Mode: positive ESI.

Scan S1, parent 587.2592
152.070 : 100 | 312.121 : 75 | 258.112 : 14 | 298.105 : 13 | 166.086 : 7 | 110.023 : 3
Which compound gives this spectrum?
By mass alone: 166.086 C9H12NO2+, 152.070 C8H10NO2+. Ranked ion formulas (unconfirmed): C30H39N2O10+ (97% of fragment height). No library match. Retention time: 8.5 min.

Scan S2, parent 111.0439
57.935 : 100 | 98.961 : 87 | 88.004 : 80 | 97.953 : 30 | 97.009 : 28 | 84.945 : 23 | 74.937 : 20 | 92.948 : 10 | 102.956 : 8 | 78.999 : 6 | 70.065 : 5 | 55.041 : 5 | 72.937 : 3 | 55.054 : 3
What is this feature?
Tentative composition C6H7O2+. May be an in-source fragment. Much of the strong signal is not assigned to this ion. Retention time: 8.5 min.

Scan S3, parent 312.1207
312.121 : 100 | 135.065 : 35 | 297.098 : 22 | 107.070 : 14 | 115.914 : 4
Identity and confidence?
Tentative composition C16H19NNaO4+. (p = 0.85). Retention time: 8.5 min.
Assigned peaks: 312.121 C16H19NNaO4+ (precursor); 135.065 C5H11O4+ loss of C11H8NNa; 107.070 C4H11O3+

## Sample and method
Organism or sample type: Piper
Instrument: Orbitrap ID-X
Preparation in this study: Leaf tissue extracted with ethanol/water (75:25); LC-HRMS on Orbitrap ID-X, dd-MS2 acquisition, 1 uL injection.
Extract: ethanol/water 75:25
Method: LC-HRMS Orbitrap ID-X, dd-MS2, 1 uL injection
Material: leaf
Title: Piper Plants LC-HRMS Screening
Tags: Piper, Plants, DDA Acquisition, Alkaloids
